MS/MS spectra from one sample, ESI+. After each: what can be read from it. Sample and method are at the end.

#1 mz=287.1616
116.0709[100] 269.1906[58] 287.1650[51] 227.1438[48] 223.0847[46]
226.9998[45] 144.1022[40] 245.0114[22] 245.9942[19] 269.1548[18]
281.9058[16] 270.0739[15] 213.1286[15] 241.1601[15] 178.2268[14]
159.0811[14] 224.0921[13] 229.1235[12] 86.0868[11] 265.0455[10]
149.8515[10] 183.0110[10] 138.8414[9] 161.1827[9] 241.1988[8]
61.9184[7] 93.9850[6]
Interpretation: Fragments with one fitting formula: 144.1022 C7H14NO2+, 116.0709 C5H10NO2+. CE 20.

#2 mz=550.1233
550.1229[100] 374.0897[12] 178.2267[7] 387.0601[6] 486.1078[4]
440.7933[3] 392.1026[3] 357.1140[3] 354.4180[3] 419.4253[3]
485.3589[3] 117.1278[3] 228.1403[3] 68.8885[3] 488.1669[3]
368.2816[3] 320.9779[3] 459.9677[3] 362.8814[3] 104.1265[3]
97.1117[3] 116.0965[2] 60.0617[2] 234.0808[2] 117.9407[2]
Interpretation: Neutral losses: CH2O2 + H2O to 486.1078. Fragments with one fitting formula: 117.1278 C7H17O+. CE 10.

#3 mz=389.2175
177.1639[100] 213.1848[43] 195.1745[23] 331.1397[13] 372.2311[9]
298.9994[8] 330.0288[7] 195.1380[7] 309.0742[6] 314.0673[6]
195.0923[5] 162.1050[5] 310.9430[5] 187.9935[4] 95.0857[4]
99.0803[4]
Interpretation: Tentative composition C19H33O8+. Estimated probability 0.86. CE 15.
Assigned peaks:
- 95.0857 C7H11+
- 99.0803 C6H11O+
- 177.1639 C13H21+
- 195.1380 C12H19O2+
- 195.1745 C13H23O+
- 213.1848 C13H25O2+
- 331.1397 C15H23O8+ (loss of C4H10)

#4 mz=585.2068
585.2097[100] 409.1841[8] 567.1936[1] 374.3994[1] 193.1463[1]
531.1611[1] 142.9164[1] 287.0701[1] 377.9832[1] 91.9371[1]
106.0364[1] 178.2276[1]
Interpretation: Tentative formulas, best first: C27H34N2NaO11+, score 0.21. CE 15.

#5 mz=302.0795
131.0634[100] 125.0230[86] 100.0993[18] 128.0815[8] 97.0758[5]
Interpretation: [M+H]+ of C11H15N3O5S, probably CNC(=C[N+](=O)[O-])NCCSCc1ccc(C(=O)O)o1. Estimated probability 0.76. CE 30.
Possible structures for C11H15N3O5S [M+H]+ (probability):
- CNC(=C[N+](=O)[O-])NCCSCc1ccc(C(=O)O)o1, p=76%
- something else, p=24%
Assigned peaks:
- 97.0758 C5H9N2+
- 125.0230 C6H5O3+
- 128.0815 C5H10N3O+
- 131.0634 C5H11N2S+

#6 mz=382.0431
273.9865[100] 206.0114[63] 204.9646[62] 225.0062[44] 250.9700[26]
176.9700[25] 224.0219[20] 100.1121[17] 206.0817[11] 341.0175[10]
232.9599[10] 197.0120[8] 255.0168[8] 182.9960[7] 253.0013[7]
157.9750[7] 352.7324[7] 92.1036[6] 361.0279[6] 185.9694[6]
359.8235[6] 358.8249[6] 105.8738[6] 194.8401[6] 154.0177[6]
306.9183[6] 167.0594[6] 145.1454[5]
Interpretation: Likely metal adduct ion. Estimated probability 0.55. CE 20.

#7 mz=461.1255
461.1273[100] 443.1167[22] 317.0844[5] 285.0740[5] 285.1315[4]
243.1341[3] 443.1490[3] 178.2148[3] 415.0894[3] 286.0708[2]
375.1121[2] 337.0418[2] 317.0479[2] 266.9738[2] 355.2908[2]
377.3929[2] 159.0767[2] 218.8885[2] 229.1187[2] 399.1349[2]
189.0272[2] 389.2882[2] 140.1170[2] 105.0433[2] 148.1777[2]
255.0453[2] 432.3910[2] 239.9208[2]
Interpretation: Tentative composition C22H20F3N4O2S+. Estimated probability 0.57. CE 20.
Possible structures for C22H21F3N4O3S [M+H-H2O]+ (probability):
- eliapixant, Cc1cnc(-c2cc(OC3CCOC3)cc(C(=O)NC(C)c3cnc(C(F)(F)F)nc3)c2)s1, p=26%
- something else, p=74%
Assigned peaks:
- 189.0272 C7H4F3N2O+
- 317.0479 C17H10F3NS+•
- 443.1167 C22H18F3N4OS+ (loss of H2O)
- 461.1273 C22H20F3N4O2S+ precursor

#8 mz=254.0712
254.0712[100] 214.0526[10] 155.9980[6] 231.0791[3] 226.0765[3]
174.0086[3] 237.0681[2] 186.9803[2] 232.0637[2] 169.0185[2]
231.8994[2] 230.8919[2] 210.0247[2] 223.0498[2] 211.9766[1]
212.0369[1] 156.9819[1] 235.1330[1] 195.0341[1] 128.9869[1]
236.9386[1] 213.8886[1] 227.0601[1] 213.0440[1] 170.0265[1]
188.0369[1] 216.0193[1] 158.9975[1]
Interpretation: Neutral losses: CO to 226.0765. CE 10.

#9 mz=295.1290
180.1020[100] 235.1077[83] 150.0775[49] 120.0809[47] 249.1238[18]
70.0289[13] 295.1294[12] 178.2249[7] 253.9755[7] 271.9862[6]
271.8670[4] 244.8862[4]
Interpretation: Likely Aspartame, COC(=O)C(Cc1ccccc1)NC(=O)C(N)CC(=O)O or a close isomer (C14H18N2O5, [M+H]+). Estimated probability 0.75. CE 20.
Possible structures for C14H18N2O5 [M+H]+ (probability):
- Aspartame, COC(=O)C(Cc1ccccc1)NC(=O)C(N)CC(=O)O, p=75%
- COC(=O)C(Cc1ccccc1)NC(=O)CC(N)C(=O)O, p=4%
- something else, p=21%
Assigned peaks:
- 70.0289 C3H4NO+
- 120.0809 C8H10N+
- 180.1020 C10H14NO2+
- 235.1077 C12H15N2O3+ (loss of C2H4O2)
- 249.1238 C13H17N2O3+ (loss of CH2O2)
- 295.1294 C14H19N2O5+ precursor

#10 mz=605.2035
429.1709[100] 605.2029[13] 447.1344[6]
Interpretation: Tentative formulas, best first: C34H29N4O7+, score 0.22. Neutral losses: C6H8O6 to 429.1709. CE 25.

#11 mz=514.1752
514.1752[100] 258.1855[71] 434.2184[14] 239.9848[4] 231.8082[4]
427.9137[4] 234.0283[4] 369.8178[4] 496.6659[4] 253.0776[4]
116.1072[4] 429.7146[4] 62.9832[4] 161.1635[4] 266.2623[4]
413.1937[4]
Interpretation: Neutral losses: SO3 to 434.2184. Fragments with one fitting formula: 116.1072 C6H14NO+. CE 10.

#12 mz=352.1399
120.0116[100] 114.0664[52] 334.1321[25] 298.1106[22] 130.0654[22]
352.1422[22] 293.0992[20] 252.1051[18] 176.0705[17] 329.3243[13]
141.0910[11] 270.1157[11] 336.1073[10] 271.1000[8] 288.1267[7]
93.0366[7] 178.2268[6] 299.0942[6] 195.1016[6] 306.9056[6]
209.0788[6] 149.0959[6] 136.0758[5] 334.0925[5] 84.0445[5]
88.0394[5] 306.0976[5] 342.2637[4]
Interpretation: Fragments with one fitting formula: 149.0959 C10H13O+, 141.0910 C8H13O2+, 136.0758 C8H10NO+, 130.0654 C9H8N+, 114.0664 C4H8N3O+. CE 20.

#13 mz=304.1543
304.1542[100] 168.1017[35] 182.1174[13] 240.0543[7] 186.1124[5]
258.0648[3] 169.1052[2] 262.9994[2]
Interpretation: Ion C17H22NO4+, likely [M+H]+ of C17H21NO4; structure open. Estimated probability 0.82. CE 20.
Possible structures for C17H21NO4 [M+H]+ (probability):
- Cocaine, COC(=O)C1C(OC(=O)c2ccccc2)CC2CCC1N2C, p=8%
- C=C1CC(OC(=O)c2ccccc2)C(C(=O)OC)C(C)N1C, p=4%
- something else, p=88%
Assigned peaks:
- 168.1017 C9H14NO2+
- 182.1174 C10H16NO2+
- 186.1124 C9H16NO3+
- 304.1542 C17H22NO4+ precursor

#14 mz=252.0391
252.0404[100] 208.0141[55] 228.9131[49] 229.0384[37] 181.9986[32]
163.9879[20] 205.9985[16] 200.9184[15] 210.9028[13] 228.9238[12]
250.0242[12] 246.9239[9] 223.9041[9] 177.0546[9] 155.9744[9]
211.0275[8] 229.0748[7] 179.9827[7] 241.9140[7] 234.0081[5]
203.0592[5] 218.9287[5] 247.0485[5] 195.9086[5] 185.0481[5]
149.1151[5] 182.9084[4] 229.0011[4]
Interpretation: Not annotated. CE 20.

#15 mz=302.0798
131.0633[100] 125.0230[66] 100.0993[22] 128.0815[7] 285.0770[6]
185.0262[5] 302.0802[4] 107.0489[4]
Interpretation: [M+H]+ of C11H15N3O5S, probably CNC(=C[N+](=O)[O-])NCCSCc1ccc(C(=O)O)o1. Estimated probability 0.76. CE 25.
Possible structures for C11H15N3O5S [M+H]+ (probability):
- CNC(=C[N+](=O)[O-])NCCSCc1ccc(C(=O)O)o1, p=76%
- something else, p=24%
Assigned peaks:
- 107.0489 C7H7O+
- 125.0230 C6H5O3+
- 128.0815 C5H10N3O+
- 131.0633 C5H11N2S+
- 185.0262 C8H9O3S+
- 302.0802 C11H16N3O5S+ precursor

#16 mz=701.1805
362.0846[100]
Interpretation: Tentative composition C30H34N2NaO16+. A better scan would help confirm this. Estimated probability 0.81. CE 10.
Assigned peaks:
- 362.0846 C15H17NNaO8+

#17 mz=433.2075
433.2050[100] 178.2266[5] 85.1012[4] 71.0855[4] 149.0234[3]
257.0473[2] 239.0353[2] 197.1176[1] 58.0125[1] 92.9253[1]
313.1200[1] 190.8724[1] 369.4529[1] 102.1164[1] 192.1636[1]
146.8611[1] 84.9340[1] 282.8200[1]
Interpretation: Fragments with one fitting formula: 85.1012 C6H13+, 71.0855 C5H11+. CE 20.

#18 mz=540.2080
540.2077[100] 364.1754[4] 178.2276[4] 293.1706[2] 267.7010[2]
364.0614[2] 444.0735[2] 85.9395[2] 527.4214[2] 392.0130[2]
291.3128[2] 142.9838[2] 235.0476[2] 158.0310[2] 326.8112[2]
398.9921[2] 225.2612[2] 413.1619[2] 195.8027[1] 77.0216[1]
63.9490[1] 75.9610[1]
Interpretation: Ion formula C25H34NO12+; adduct and structure open. A better scan would help confirm this. CE 10.

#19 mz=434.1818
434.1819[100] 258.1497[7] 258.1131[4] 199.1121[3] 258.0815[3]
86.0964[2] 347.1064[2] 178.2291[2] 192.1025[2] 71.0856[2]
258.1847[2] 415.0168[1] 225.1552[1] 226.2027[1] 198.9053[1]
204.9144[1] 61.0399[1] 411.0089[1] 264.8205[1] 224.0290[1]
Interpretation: Neutral losses: C6H8O6 to 258.1497. Fragments with one fitting formula: 86.0964 C5H12N+, 71.0856 C5H11+. CE 20.

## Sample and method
Organism listed for the study: Homo sapiens
Project: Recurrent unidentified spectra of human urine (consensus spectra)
